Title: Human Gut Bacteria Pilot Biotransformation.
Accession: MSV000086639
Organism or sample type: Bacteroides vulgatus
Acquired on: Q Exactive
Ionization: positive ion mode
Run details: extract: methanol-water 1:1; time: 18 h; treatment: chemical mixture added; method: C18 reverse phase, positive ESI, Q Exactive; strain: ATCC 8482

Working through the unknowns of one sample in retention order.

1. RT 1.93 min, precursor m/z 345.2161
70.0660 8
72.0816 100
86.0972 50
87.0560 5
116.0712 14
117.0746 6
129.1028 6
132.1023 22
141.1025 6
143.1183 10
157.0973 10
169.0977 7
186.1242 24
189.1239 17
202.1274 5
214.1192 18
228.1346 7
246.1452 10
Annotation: Fragments with one fitting formula: 169.0977 C8H13N2O2+, 157.0973 C7H13N2O2+, 143.1183 C7H15N2O+, 141.1025 C7H13N2O+, 132.1023 C6H14NO2+, 129.1028 C6H13N2O+, 116.0712 C5H10NO2+, 86.0972 C5H12N+. Possible markers: 86.0972 (leucine or isoleucine immonium).

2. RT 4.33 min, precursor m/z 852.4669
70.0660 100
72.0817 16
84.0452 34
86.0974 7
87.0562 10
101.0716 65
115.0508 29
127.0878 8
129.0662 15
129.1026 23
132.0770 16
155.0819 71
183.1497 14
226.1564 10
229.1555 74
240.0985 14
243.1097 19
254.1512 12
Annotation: Fragments with one fitting formula: 155.0819 C7H11N2O2+, 129.1026 C6H13N2O+, 129.0662 C5H9N2O2+, 115.0508 C4H7N2O2+, 101.0716 C4H9N2O+, 84.0452 C4H6NO+. Possible markers: 84.0452 (glutamate or glutamine fragment).

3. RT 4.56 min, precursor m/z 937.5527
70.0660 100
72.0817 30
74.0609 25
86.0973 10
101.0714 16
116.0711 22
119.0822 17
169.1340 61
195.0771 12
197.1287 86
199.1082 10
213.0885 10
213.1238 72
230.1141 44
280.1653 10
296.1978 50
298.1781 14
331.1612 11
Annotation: Fragments with one fitting formula: 169.1340 C9H17N2O+, 119.0822 C4H11N2O2+, 116.0711 C5H10NO2+, 101.0714 C4H9N2O+, 86.0973 C5H12N+.

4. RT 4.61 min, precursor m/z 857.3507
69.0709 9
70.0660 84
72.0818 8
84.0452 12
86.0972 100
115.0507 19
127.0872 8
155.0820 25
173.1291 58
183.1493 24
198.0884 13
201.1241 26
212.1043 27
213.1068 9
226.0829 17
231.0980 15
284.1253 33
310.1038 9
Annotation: Fragments with one fitting formula: 173.1291 C8H17N2O2+, 155.0820 C7H11N2O2+, 127.0872 C6H11N2O+, 115.0507 C4H7N2O2+, 86.0972 C5H12N+, 84.0452 C4H6NO+. Possible markers: 86.0972 (leucine or isoleucine immonium).

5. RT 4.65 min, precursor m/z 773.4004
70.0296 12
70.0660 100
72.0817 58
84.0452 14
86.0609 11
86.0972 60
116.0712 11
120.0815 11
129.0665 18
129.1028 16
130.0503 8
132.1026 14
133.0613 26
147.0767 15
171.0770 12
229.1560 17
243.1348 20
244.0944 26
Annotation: Fragments with one fitting formula: 171.0770 C7H11N2O3+, 147.0767 C5H11N2O3+, 132.1026 C6H14NO2+, 130.0503 C5H8NO3+, 129.1028 C6H13N2O+, 129.0665 C5H9N2O2+, 120.0815 C8H10N+, 116.0712 C5H10NO2+, 86.0972 C5H12N+. Possible markers: 86.0972 (leucine or isoleucine immonium).

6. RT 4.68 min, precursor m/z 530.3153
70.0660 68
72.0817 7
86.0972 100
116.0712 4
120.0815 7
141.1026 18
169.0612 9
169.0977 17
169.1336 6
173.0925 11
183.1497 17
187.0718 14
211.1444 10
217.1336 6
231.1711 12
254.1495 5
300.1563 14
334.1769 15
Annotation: Fragments with one fitting formula: 173.0925 C7H13N2O3+, 169.0977 C8H13N2O2+, 169.0612 C7H9N2O3+, 141.1026 C7H13N2O+, 120.0815 C8H10N+, 86.0972 C5H12N+. Possible markers: 86.0972 (leucine or isoleucine immonium).

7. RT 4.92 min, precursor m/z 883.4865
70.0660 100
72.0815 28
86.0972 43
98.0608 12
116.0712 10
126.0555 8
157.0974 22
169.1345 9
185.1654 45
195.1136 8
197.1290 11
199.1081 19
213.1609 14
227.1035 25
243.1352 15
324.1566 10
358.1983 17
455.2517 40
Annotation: Fragments with one fitting formula: 169.1345 C9H17N2O+, 157.0974 C7H13N2O2+, 126.0555 C6H8NO2+, 116.0712 C5H10NO2+, 98.0608 C5H8NO+, 86.0972 C5H12N+, 72.0815 C4H10N+. Possible markers: 86.0972 (leucine or isoleucine immonium).

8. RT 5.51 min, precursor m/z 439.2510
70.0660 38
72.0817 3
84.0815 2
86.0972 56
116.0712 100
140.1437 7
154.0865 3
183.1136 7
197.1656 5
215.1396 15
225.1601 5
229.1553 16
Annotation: Fragments with one fitting formula: 140.1437 C9H18N+, 116.0712 C5H10NO2+, 86.0972 C5H12N+. Possible markers: 86.0972 (leucine or isoleucine immonium).

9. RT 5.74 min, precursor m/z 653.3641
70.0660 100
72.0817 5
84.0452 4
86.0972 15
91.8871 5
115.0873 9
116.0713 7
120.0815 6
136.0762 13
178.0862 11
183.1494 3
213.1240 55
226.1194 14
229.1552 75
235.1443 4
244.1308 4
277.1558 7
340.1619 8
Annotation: Tentative composition C29H49N8O9+. This spectrum alone may not be enough to confirm it.
Assigned peaks: 277.1558: C15H21N2O3+; 229.1552: C11H21N2O3+; 226.1194: C10H16N3O3+; 213.1240: C10H17N2O3+; 178.0862: C10H12NO2+; 136.0762: C8H10NO+; 120.0815: C8H10N+; 116.0713: C5H10NO2+; 115.0873: C5H11N2O+; 86.0972: C5H12N+; 84.0452: C4H6NO+; 72.0817: C4H10N+; 70.0660: C4H8N+

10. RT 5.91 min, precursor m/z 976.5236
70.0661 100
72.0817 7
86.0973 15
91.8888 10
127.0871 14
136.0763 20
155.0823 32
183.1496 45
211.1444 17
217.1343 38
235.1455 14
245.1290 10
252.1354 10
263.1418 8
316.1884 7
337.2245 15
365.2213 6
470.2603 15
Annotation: Fragments with one fitting formula: 155.0823 C7H11N2O2+, 136.0763 C8H10NO+, 127.0871 C6H11N2O+. Possible markers: 136.0763 (tyrosine immonium).

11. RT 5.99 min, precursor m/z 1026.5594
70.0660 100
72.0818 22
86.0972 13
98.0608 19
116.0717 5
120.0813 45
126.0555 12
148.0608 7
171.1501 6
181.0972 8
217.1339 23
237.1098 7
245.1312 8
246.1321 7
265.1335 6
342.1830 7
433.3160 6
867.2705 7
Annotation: Fragments with one fitting formula: 171.1501 C9H19N2O+, 148.0608 C5H10NO4+, 126.0555 C6H8NO2+, 120.0813 C8H10N+, 98.0608 C5H8NO+, 86.0972 C5H12N+. Possible markers: 120.0813 (phenylalanine immonium).

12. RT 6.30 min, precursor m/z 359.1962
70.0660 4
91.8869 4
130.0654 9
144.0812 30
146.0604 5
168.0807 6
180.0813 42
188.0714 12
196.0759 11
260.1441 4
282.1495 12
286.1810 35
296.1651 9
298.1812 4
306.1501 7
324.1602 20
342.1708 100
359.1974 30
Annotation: Ion C20H27N2O4+, likely [M+H]+ of C20H26N2O4; structure open.
Structure candidates for C20H26N2O4 [M+H]+, most likely first: O=C(O)CCCCCCCC1NC(C(=O)O)Cc2c1[nH]c1ccccc21 (in silico): 17%; not listed: 83%
Assigned peaks: 359.1974: C20H27N2O4+ precursor; 342.1708: C20H24NO4+ (NH3 lost); 324.1602: C20H22NO3+ (H2O + NH3 lost); 306.1501: C20H20NO2+ (2 H2O + NH3 lost); 298.1812: C19H24NO2+ (CH3NO2 lost); 296.1651: C19H22NO2+ (CH5NO2 lost); 286.1810: C18H24NO2+ (C2H3NO2 lost); 282.1495: C18H20NO2+ (C2H7NO2 lost); 196.0759: C13H10NO+ (C7H17NO3 lost); 188.0714: C11H10NO2+ (C9H17NO2 lost); 180.0813: C13H10N+ (C7H17NO4 lost); 168.0807: C12H10N+ (C8H17NO4 lost); 146.0604: C9H8NO+; 144.0812: C10H10N+; 130.0654: C9H8N+; 70.0660: C4H8N+

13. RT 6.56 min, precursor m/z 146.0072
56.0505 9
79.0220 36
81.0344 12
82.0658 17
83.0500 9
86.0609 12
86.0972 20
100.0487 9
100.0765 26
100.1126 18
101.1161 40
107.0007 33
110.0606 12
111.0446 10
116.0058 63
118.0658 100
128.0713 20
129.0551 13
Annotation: Not annotated.

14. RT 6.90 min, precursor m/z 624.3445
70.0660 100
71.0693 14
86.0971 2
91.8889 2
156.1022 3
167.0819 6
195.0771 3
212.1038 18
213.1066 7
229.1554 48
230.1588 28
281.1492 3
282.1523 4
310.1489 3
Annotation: Tentative composition C29H47N6O9+. The selected precursor is its M+1 isotope peak.

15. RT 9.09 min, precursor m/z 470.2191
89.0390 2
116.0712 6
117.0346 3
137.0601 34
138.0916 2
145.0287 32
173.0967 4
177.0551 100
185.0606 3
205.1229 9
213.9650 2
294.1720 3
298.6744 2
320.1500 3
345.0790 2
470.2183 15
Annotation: Tentative composition C26H32NO7+.
Assigned peaks: 470.2183: C26H32NO7+ precursor; 205.1229: C13H17O2+; 177.0551: C10H9O3+; 145.0287: C9H5O2+; 137.0601: C8H9O2+; 116.0712: C5H10NO2+
